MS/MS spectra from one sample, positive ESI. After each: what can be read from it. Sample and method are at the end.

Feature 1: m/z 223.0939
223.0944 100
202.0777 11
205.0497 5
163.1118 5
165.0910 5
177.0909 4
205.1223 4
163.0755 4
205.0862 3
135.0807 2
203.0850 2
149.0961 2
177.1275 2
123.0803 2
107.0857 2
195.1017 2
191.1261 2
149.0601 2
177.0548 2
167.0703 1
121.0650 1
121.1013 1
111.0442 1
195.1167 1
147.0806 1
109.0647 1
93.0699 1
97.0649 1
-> Ion C10H16NaO4+, likely [M+Na]+ of C10H16O4; structure open. RT 260 s.

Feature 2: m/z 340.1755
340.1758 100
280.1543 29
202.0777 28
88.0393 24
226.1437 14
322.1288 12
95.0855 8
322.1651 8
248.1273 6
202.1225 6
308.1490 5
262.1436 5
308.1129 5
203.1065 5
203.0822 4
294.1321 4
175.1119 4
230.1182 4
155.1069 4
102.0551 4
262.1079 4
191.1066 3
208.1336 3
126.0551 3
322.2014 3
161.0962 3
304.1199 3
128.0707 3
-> Ion C17H26NO6+, likely [M+H]+ of C17H25NO6; structure open. This scan alone may not settle the call. RT 259 s.
Annotated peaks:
88.0393: C3H6NO2+
95.0855: C7H11+
102.0551: C4H8NO2+
126.0551: C6H8NO2+
128.0707: C6H10NO2+
155.1069: C9H15O2+
161.0962: C11H13O+
175.1119: C12H15O+
191.1066: C12H15O2+
202.1225: C13H16NO+
203.1065: C13H15O2+
208.1336: C12H18NO2+
226.1437: C12H20NO3+
230.1182: C14H16NO2+
248.1273: C14H18NO3+ (loss of C3H8O3)
262.1079: C14H16NO4+ (loss of C3H10O2)
262.1436: C15H20NO3+ (loss of C2H6O3)
280.1543: C15H22NO4+ (loss of C2H4O2)
308.1490: C16H22NO5+ (loss of CH4O)
322.1651: C17H24NO5+ (loss of H2O)
340.1758: precursor

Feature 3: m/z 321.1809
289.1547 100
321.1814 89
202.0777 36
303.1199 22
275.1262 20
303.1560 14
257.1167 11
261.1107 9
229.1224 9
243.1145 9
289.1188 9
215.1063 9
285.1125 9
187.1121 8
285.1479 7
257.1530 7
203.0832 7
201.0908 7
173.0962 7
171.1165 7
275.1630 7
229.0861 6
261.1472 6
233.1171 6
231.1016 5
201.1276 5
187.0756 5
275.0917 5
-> Ion C17H25N2O4+, likely [M+H]+ of C17H24N2O4; structure open. This scan alone may not settle the call. RT 268 s.
Annotated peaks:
171.1165: C13H15+
173.0962: C12H13O+
187.0756: C12H11O2+
187.1121: C13H15O+
201.0908: C13H13O2+
201.1276: C14H17O+
215.1063: C14H15O2+
229.0861: C14H13O3+ (loss of C3H12N2O)
229.1224: C15H17O2+ (loss of C2H8N2O2)
231.1016: C14H15O3+ (loss of C3H10N2O)
233.1171: C14H17O3+ (loss of C3H8N2O)
257.1167: C16H17O3+ (loss of CH8N2O)
289.1547: C16H21N2O3+ (loss of CH4O)
321.1814: precursor

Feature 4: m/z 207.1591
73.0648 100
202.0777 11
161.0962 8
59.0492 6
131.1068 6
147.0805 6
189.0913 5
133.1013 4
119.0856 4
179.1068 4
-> Ion C10H23O4+, likely [M+H]+ of C10H22O4; structure open. This scan alone may not settle the call. RT 259 s.
Annotated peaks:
59.0492: C3H7O+
73.0648: C4H9O+
131.1068: C7H15O2+ (loss of C3H8O2)
Possible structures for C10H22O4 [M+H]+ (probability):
COCC(C)OCC(C)OCC(C)O (0.18)
2-[2-(2-methoxypropoxy)propoxy]propan-1-ol, COC(C)COC(C)COC(C)CO (0.03)
other (0.79)

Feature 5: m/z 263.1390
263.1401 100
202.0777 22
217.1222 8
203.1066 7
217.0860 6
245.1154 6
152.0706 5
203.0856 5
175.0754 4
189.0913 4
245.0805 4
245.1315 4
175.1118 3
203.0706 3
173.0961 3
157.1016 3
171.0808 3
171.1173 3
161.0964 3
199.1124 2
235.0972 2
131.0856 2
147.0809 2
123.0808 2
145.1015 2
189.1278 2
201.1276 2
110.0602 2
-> Ion formula probably C14H19N2O3+. RT 251 s.

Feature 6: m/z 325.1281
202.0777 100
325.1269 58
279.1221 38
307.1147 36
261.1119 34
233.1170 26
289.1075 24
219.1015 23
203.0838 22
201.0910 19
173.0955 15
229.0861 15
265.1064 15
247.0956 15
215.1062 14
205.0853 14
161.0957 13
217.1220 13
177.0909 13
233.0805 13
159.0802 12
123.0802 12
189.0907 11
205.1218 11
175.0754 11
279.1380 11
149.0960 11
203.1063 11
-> Ion C16H21O7+, likely [M+H]+ of C16H20O7; structure open. RT 238 s.
Annotated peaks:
149.0960: C10H13O+
159.0802: C11H11O+
161.0957: C11H13O+
173.0955: C12H13O+
175.0754: C11H11O2+
177.0909: C11H13O2+
189.0907: C12H13O2+
201.0910: C13H13O2+
203.1063: C13H15O2+
205.0853: C12H13O3+
205.1218: C13H17O2+
215.1062: C14H15O2+
217.1220: C14H17O2+
219.1015: C13H15O3+
229.0861: C14H13O3+ (loss of C2H8O4)
233.0805: C13H13O4+ (loss of C3H8O3)
233.1170: C14H17O3+ (loss of C2H4O4)
247.0956: C14H15O4+ (loss of C2H6O3)
261.1119: C15H17O4+ (loss of CH2O2 + H2O)
265.1064: C14H17O5+ (loss of C2H4O2)
279.1221: C15H19O5+ (loss of CH2O2)
289.1075: C16H17O5+ (loss of 2 H2O)
325.1269: precursor

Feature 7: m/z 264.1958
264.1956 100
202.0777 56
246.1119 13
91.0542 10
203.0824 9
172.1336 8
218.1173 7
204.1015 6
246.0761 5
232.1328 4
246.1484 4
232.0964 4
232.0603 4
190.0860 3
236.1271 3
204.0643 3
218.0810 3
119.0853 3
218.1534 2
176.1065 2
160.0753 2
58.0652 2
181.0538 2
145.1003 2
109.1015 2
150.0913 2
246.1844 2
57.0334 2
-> Ion C16H26NO2+, likely [M]+ of C16H26NO2; structure open. RT 262 s.

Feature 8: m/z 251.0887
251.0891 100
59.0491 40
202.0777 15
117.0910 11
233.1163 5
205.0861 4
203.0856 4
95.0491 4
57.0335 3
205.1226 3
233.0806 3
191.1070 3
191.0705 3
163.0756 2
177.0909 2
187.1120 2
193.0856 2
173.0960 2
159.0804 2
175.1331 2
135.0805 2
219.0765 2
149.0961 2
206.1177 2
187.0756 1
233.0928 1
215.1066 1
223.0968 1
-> Ion formula probably C11H16NaO5+. Another ion of the same compound would help confirm this. RT 244 s.
Annotated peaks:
57.0335: C3H5O+
59.0491: C3H7O+
95.0491: C6H7O+
117.0910: C6H13O2+
159.0804: C11H11O+ (loss of H5NaO4)
163.0756: C10H11O2+ (loss of CH5NaO3)
177.0909: C11H13O2+ (loss of H3NaO3)
191.0705: C11H11O3+ (loss of H5NaO2)
193.0856: C11H13O3+ (loss of H3NaO2)
251.0891: precursor

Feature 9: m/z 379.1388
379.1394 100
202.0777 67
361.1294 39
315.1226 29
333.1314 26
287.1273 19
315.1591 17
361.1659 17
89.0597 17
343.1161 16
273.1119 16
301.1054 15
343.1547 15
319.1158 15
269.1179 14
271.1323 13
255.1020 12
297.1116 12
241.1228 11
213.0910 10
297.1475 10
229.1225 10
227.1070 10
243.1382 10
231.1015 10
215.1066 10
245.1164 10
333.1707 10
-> Ion C19H23O8+, likely [M+H]+ of C19H22O8; structure open. RT 261 s.
Annotated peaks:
89.0597: C4H9O2+
213.0910: C14H13O2+
215.1066: C14H15O2+
227.1070: C15H15O2+
229.1225: C15H17O2+
231.1015: C14H15O3+
241.1228: C16H17O2+
243.1382: C16H19O2+
245.1164: C15H17O3+
255.1020: C16H15O3+
269.1179: C17H17O3+
271.1323: C17H19O3+
273.1119: C16H17O4+
287.1273: C17H19O4+ (loss of C2H4O4)
297.1116: C18H17O4+ (loss of CH6O4)
315.1226: C18H19O5+ (loss of CH2O2 + H2O)
379.1394: precursor

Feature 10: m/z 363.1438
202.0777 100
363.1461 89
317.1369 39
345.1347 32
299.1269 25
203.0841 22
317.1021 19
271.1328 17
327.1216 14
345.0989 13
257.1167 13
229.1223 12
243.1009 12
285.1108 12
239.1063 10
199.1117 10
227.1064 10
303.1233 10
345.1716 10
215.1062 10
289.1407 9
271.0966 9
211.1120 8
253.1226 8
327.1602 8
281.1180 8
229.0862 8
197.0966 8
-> Losses from the precursor: 2 H2O to 327.1216, C2H6O to 317.1021, CH2O2 + H2O to 299.1269. RT 249 s.

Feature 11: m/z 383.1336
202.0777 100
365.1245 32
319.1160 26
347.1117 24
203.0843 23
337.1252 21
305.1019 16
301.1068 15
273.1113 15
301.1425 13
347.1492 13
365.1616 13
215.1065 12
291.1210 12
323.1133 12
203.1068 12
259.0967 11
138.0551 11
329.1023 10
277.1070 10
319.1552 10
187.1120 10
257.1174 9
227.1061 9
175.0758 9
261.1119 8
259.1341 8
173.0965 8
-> Ion C18H23O9+, likely [M+H]+ of C18H22O9; structure open. RT 244 s.
Annotated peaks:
173.0965: C12H13O+
175.0758: C11H11O2+
187.1120: C13H15O+
203.1068: C13H15O2+
215.1065: C14H15O2+
227.1061: C15H15O2+
257.1174: C16H17O3+
259.0967: C15H15O4+
261.1119: C15H17O4+
273.1113: C16H17O4+
277.1070: C15H17O5+
301.1068: C17H17O5+ (loss of CH6O4)
305.1019: C16H17O6+ (loss of C2H6O3)
323.1133: C16H19O7+ (loss of C2H4O2)
329.1023: C18H17O6+ (loss of 3 H2O)
347.1117: C18H19O7+ (loss of 2 H2O)

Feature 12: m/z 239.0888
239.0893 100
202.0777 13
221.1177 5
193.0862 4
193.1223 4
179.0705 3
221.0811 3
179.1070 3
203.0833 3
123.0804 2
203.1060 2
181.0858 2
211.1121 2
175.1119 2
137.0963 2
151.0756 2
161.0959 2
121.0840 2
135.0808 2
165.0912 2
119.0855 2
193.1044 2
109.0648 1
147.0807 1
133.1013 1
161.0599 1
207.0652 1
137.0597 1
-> Ion formula probably C10H16NaO5+. RT 262 s.

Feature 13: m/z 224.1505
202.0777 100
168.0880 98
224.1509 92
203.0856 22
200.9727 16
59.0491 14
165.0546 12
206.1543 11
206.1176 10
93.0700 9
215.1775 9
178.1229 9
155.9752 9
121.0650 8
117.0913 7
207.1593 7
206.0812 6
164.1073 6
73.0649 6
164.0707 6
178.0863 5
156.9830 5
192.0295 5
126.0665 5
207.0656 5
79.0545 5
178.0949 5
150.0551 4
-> Ion formula C10H18N5O+; adduct and structure open. This scan alone may not settle the call. RT 246 s.

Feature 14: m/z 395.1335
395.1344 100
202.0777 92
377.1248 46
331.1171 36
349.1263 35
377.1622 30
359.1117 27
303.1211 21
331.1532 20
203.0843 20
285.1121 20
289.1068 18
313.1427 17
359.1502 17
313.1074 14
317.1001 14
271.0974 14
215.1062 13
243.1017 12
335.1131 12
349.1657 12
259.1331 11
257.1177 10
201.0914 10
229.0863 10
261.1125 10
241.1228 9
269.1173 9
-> Ion C19H23O9+, likely [M+H]+ of C19H22O9; structure open. RT 240 s.
Annotated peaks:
201.0914: C13H13O2+
215.1062: C14H15O2+
229.0863: C14H13O3+
241.1228: C16H17O2+
243.1017: C15H15O3+
257.1177: C16H17O3+
259.1331: C16H19O3+
261.1125: C15H17O4+
269.1173: C17H17O3+
271.0974: C16H15O4+
285.1121: C17H17O4+
289.1068: C16H17O5+
313.1074: C18H17O5+ (loss of CH6O4)
331.1171: C18H19O6+ (loss of CH2O2 + H2O)
335.1131: C17H19O7+ (loss of C2H4O2)
359.1117: C19H19O7+ (loss of 2 H2O)
395.1344: precursor

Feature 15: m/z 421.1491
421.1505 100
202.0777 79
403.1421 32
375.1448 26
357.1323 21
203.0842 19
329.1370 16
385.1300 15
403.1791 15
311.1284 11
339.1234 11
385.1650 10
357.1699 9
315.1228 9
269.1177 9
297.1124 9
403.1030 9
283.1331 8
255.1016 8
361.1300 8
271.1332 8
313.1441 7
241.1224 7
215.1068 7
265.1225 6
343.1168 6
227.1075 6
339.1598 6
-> Ion C21H25O9+, likely [M+H]+ of C21H24O9; structure open. RT 256 s.
Annotated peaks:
215.1068: C14H15O2+
227.1075: C15H15O2+
241.1224: C16H17O2+
255.1016: C16H15O3+
265.1225: C18H17O2+
269.1177: C17H17O3+
271.1332: C17H19O3+
283.1331: C18H19O3+
297.1124: C18H17O4+
311.1284: C19H19O4+
313.1441: C19H21O4+
315.1228: C18H19O5+
339.1234: C20H19O5+ (loss of CH6O4)
343.1168: C19H19O6+ (loss of C2H6O3)
357.1323: C20H21O6+ (loss of CH2O2 + H2O)
375.1448: C20H23O7+ (loss of CH2O2)
421.1505: precursor

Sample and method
Listed for the study as a whole: Synechococcus, environmental samples
Instrument: Orbitrap Exploris 480
Study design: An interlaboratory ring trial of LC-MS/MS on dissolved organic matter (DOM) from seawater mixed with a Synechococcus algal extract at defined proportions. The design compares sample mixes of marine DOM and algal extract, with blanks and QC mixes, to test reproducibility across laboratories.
Sample: material: DOM extract with high algal extract (45 ug); method: Pos mode, MS2, Orbitrap Exploris 480, C18
Dataset: DOM Interlab Ring Trial LCMS - Lab 26
Accession: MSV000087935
